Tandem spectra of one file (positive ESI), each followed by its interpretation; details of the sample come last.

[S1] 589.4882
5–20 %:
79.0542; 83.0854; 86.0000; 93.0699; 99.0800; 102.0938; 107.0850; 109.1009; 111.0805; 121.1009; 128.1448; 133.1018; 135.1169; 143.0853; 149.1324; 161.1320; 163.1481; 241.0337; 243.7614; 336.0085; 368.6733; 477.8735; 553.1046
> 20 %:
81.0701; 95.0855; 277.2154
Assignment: By mass alone: 163.1481 C12H19+, 161.1320 C12H17+, 149.1324 C11H17+, 143.0853 C11H11+, 135.1169 C10H15+, 133.1018 C10H13+, 121.1009 C9H13+, 109.1009 C8H13+, 107.0850 C8H11+, 95.0855 C7H11+, 93.0699 C7H9+, 83.0854 C6H11+, 81.0701 C6H9+, 79.0542 C6H7+. Formula: undetermined. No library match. RT = 379 s

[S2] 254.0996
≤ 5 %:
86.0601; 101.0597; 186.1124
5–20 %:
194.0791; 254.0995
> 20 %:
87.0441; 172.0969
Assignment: Tentatively 2-[acetyl(2-acetyloxyethyl)amino]ethyl acetate, CC(=O)OCCN(CCOC(C)=O)C(C)=O (C10H17NO5, [M+Na]+). Confidence 0.65. RT = 383 s.
Peak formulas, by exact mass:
- 87.0441 C4H7O2+
- 172.0969 C8H14NO3+ loss of C2H3NaO2
- 194.0791 C8H13NNaO3+ loss of C2H4O2
- 254.0995 C10H17NNaO5+ (precursor)
Candidates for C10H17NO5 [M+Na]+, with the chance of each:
- 2-[acetyl(2-acetyloxyethyl)amino]ethyl acetate, CC(=O)OCCN(CCOC(C)=O)C(C)=O (0.65)
- something else (0.35)

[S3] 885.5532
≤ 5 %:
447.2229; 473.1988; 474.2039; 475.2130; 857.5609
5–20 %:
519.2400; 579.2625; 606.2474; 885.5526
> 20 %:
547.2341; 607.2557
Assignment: Tentatively Pheophytin-b, C=Cc1c(C)c2cc3nc(c4c5[nH]c(cc6nc(cc1[nH]2)C(C=O)=C6CC)c(C)c5C(=O)C4C(=O)OC)C(CCC(=O)OCC=C(C)CCCC(C)CCCC(C)CCCC(C)C)C3C or a related isomer (C55H72N4O6, [M+H]+). Confidence 0.55. RT = 384 s.
Peak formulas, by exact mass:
- 519.2400 C32H31N4O3+
- 547.2341 C33H31N4O4+
- 579.2625 C34H35N4O5+
- 606.2474 C35H34N4O6+•
- 607.2557 C35H35N4O6+
- 857.5609 C54H73N4O5+ loss of CO
- 885.5526 C55H73N4O6+ (precursor)
Candidates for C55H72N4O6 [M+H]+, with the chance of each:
- Pheophytin-b, C=Cc1c(C)c2cc3nc(c4c5[nH]c(cc6nc(cc1[nH]2)C(C=O)=C6CC)c(C)c5C(=O)C4C(=O)OC)C(CCC(=O)OCC=C(C)CCCC(C)CCCC(C)CCCC(C)C)C3C (0.55)
- something else (0.45)

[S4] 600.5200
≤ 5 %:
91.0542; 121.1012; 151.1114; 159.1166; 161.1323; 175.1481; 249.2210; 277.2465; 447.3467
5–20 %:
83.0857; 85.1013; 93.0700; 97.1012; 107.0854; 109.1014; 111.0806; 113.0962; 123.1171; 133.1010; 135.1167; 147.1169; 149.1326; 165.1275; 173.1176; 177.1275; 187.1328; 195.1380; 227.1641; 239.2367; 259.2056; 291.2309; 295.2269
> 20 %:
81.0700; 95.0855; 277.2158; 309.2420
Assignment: Best ion formula, uncertain: C35H70NO6+. Confidence 0.59. RT = 386 s.
Peak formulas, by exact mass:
- 81.0700 C6H9+
- 83.0857 C6H11+
- 85.1013 C6H13+
- 93.0700 C7H9+
- 95.0855 C7H11+
- 97.1012 C7H13+
- 107.0854 C8H11+
- 109.1014 C8H13+
- 111.0806 C7H11O+
- 113.0962 C7H13O+
- 123.1171 C9H15+
- 133.1010 C10H13+
- 135.1167 C10H15+
- 147.1169 C11H15+
- 149.1326 C11H17+
- 165.1275 C11H17O+
- 173.1176 C9H17O3+
- 177.1275 C12H17O+
- 187.1328 C10H19O3+
- 195.1380 C12H19O2+
- 227.1641 C13H23O3+
- 239.2367 C16H31O+
- 259.2056 C18H27O+
- 277.2158 C18H29O2+
- 291.2309 C19H31O2+
- 295.2269 C18H31O3+
- 309.2420 C19H33O3+

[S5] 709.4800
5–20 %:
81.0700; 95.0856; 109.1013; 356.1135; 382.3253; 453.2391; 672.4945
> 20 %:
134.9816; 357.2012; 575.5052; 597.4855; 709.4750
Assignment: Ion C38H71NaO8P+, likely [M+Na]+ of C38H71O8P; structure open. RT = 387 s

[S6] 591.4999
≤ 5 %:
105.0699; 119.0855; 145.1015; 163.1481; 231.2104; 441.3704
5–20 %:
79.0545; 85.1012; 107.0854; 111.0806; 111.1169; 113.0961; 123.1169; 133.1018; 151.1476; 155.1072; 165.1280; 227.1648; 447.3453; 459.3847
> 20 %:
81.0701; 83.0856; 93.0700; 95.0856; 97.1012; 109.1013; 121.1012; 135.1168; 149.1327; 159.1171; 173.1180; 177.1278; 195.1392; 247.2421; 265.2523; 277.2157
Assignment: Best ion formula, uncertain: C37H67O5+. A better scan would help confirm this. Confidence 0.73. RT = 389 s.
Peak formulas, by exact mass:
- 79.0545 C6H7+
- 81.0701 C6H9+
- 83.0856 C6H11+
- 85.1012 C6H13+
- 93.0700 C7H9+
- 95.0856 C7H11+
- 97.1012 C7H13+
- 105.0699 C8H9+
- 107.0854 C8H11+
- 109.1013 C8H13+
- 111.0806 C7H11O+
- 111.1169 C8H15+
- 113.0961 C7H13O+
- 119.0855 C9H11+
- 121.1012 C9H13+
- 123.1169 C9H15+
- 133.1018 C10H13+
- 135.1168 C10H15+
- 145.1015 C11H13+
- 149.1327 C11H17+
- 151.1476 C11H19+
- 155.1072 C9H15O2+
- 159.1171 C12H15+
- 163.1481 C12H19+
- 165.1280 C11H17O+
- 173.1180 C9H17O3+
- 177.1278 C12H17O+
- 195.1392 C12H19O2+
- 227.1648 C13H23O3+
- 231.2104 C17H27+
- 247.2421 C18H31+
- 265.2523 C18H33O+
- 277.2157 C18H29O2+
- 447.3453 C28H47O4+
- 459.3847 C30H51O3+

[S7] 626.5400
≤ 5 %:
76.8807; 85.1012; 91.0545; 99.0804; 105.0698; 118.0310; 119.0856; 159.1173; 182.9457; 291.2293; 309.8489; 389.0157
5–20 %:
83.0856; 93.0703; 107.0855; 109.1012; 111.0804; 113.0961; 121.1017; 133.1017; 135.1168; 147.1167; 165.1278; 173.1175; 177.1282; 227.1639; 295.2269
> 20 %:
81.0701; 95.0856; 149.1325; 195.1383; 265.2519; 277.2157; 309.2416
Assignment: Best ion formula, uncertain: C37H72NO6+. Confidence 0.70. RT = 391 s.
Peak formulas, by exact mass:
- 81.0701 C6H9+
- 83.0856 C6H11+
- 85.1012 C6H13+
- 91.0545 C7H7+
- 93.0703 C7H9+
- 95.0856 C7H11+
- 99.0804 C6H11O+
- 105.0698 C8H9+
- 107.0855 C8H11+
- 109.1012 C8H13+
- 111.0804 C7H11O+
- 113.0961 C7H13O+
- 121.1017 C9H13+
- 133.1017 C10H13+
- 135.1168 C10H15+
- 147.1167 C11H15+
- 149.1325 C11H17+
- 159.1173 C12H15+
- 165.1278 C11H17O+
- 173.1175 C9H17O3+
- 177.1282 C12H17O+
- 195.1383 C12H19O2+
- 227.1639 C13H23O3+
- 265.2519 C18H33O+
- 277.2157 C18H29O2+
- 295.2269 C18H31O3+
- 309.2416 C19H33O3+

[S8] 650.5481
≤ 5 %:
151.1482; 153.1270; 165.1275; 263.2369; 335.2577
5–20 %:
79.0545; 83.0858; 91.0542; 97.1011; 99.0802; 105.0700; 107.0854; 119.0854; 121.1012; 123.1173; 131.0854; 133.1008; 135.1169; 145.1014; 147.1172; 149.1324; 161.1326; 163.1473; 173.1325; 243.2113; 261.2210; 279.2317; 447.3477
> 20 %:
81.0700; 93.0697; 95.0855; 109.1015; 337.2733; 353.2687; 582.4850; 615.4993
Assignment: Neutral losses: C5H8 to 582.4850. By mass alone: 173.1325 C13H17+, 161.1326 C12H17+, 149.1324 C11H17+, 147.1172 C11H15+, 145.1014 C11H13+, 135.1169 C10H15+, 133.1008 C10H13+, 131.0854 C10H11+, 123.1173 C9H15+, 121.1012 C9H13+, 119.0854 C9H11+, 109.1015 C8H13+, 107.0854 C8H11+, 105.0700 C8H9+, 97.1011 C7H13+, 95.0855 C7H11+, 93.0697 C7H9+, 91.0542 C7H7+, 83.0858 C6H11+, 81.0700 C6H9+, 79.0545 C6H7+. Ranked ion formulas (unconfirmed): C43H72NO3+ (score 0.40, explains 94%). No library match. RT = 394 s

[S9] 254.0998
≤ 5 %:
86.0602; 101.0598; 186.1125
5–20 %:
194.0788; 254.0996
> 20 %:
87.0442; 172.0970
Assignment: Tentatively 2-[acetyl(2-acetyloxyethyl)amino]ethyl acetate, CC(=O)OCCN(CCOC(C)=O)C(C)=O (C10H17NO5, [M+Na]+). Confidence 0.65. RT = 395 s.
Peak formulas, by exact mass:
- 87.0442 C4H7O2+
- 172.0970 C8H14NO3+ loss of C2H3NaO2
- 194.0788 C8H13NNaO3+ loss of C2H4O2
- 254.0996 C10H17NNaO5+ (precursor)
Candidates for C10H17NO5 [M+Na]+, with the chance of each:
- 2-[acetyl(2-acetyloxyethyl)amino]ethyl acetate, CC(=O)OCCN(CCOC(C)=O)C(C)=O (0.65)
- something else (0.35)

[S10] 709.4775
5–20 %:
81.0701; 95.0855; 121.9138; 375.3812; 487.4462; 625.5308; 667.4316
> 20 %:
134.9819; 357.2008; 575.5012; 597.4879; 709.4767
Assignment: Ion C38H71NaO8P+, likely [M+Na]+ of C38H71O8P; structure open. RT = 395 s

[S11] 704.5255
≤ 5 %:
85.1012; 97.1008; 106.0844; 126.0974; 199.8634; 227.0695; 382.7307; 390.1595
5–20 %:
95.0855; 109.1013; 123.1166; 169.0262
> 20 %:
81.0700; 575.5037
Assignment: Tentatively CCCCCC=CCC=CCCCCCCCC(=O)OC(COC(=O)CCCCCCCCCCCCCCC)COP(=O)(O)OC or a related isomer (C38H71O8P, [M+NH4]+). Confidence 0.54. RT = 396 s.
Peak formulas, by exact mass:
- 81.0700 C6H9+
- 95.0855 C7H11+
- 109.1013 C8H13+
- 123.1166 C9H15+
- 169.0262 C4H10O5P+
- 575.5037 C37H67O4+
Candidates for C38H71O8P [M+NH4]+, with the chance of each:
- CCCCCC=CCC=CCCCCCCCC(=O)OC(COC(=O)CCCCCCCCCCCCCCC)COP(=O)(O)OC (0.54)
- CCCCCC=CCC=CCCCCCCCC(=O)OCC(COP(=O)(O)OC)OC(=O)CCCCCCCCCCCCCCC (in silico) (0.04)
- CCCCCC=CCCCCCCCC(=O)OCC(COP(=O)(O)OC)OC(=O)CCCCCCCC=CCCCCCCCCC (0.03)
- something else (0.39)

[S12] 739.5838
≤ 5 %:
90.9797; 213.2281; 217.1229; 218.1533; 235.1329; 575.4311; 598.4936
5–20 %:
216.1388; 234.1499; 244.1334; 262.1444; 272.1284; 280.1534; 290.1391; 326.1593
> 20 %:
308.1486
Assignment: Ranked ion formulas (unconfirmed): C42H79N2O8+ (score 0.28, explains 91%). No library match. RT = 397 s

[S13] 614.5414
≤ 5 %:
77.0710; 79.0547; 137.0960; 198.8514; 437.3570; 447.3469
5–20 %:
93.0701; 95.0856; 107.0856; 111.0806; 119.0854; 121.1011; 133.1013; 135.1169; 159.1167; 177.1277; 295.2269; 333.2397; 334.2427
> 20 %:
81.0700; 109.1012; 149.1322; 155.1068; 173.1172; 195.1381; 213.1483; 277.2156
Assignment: By mass alone: 159.1167 C12H15+, 149.1322 C11H17+, 135.1169 C10H15+, 133.1013 C10H13+, 121.1011 C9H13+, 119.0854 C9H11+, 109.1012 C8H13+, 107.0856 C8H11+, 95.0856 C7H11+, 93.0701 C7H9+, 81.0700 C6H9+. Formula: undetermined. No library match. RT = 398 s

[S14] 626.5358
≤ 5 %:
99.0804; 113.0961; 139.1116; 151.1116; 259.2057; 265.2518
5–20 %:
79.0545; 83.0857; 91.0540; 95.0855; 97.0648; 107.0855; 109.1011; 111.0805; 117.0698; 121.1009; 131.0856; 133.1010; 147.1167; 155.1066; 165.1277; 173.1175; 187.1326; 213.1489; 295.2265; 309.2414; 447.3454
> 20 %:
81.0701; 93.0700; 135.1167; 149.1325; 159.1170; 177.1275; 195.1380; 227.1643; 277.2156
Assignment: Ion C37H72NO6+, likely [M+NH4]+ of C37H68O6; structure open. Confidence 0.78. RT = 399 s.
Peak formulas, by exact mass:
- 79.0545 C6H7+
- 81.0701 C6H9+
- 83.0857 C6H11+
- 91.0540 C7H7+
- 93.0700 C7H9+
- 95.0855 C7H11+
- 97.0648 C6H9O+
- 99.0804 C6H11O+
- 107.0855 C8H11+
- 109.1011 C8H13+
- 111.0805 C7H11O+
- 113.0961 C7H13O+
- 117.0698 C9H9+
- 121.1009 C9H13+
- 131.0856 C10H11+
- 133.1010 C10H13+
- 135.1167 C10H15+
- 147.1167 C11H15+
- 149.1325 C11H17+
- 151.1116 C10H15O+
- 155.1066 C9H15O2+
- 159.1170 C12H15+
- 165.1277 C11H17O+
- 173.1175 C9H17O3+
- 177.1275 C12H17O+
- 187.1326 C10H19O3+
- 195.1380 C12H19O2+
- 213.1489 C12H21O3+
- 227.1643 C13H23O3+
- 259.2057 C18H27O+
- 265.2518 C18H33O+
- 277.2156 C18H29O2+
- 295.2265 C18H31O3+
- 309.2414 C19H33O3+

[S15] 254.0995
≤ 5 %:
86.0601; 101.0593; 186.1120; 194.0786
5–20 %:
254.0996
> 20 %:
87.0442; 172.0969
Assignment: Tentatively 2-[acetyl(2-acetyloxyethyl)amino]ethyl acetate, CC(=O)OCCN(CCOC(C)=O)C(C)=O (C10H17NO5, [M+Na]+). Confidence 0.65. RT = 401 s.
Peak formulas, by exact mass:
- 87.0442 C4H7O2+
- 172.0969 C8H14NO3+ loss of C2H3NaO2
- 194.0786 C8H13NNaO3+ loss of C2H4O2
- 254.0996 C10H17NNaO5+ (precursor)
Candidates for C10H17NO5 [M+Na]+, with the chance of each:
- 2-[acetyl(2-acetyloxyethyl)amino]ethyl acetate, CC(=O)OCCN(CCOC(C)=O)C(C)=O (0.65)
- something else (0.35)

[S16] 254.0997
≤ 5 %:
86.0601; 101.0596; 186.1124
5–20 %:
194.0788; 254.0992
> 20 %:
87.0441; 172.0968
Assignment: Tentatively 2-[acetyl(2-acetyloxyethyl)amino]ethyl acetate, CC(=O)OCCN(CCOC(C)=O)C(C)=O (C10H17NO5, [M+Na]+). Confidence 0.65. RT = 407 s.
Peak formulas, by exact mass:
- 87.0441 C4H7O2+
- 172.0968 C8H14NO3+ loss of C2H3NaO2
- 194.0788 C8H13NNaO3+ loss of C2H4O2
- 254.0992 C10H17NNaO5+ (precursor)
Candidates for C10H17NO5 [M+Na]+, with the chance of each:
- 2-[acetyl(2-acetyloxyethyl)amino]ethyl acetate, CC(=O)OCCN(CCOC(C)=O)C(C)=O (0.65)
- something else (0.35)

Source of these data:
Species: Zea mays, Bacillus subtilis
Acquired on: Q-Exactive
Preparation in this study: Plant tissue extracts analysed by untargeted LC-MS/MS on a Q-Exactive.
Material: seed
Time: time point T4
Data set: Corn Time Laps II
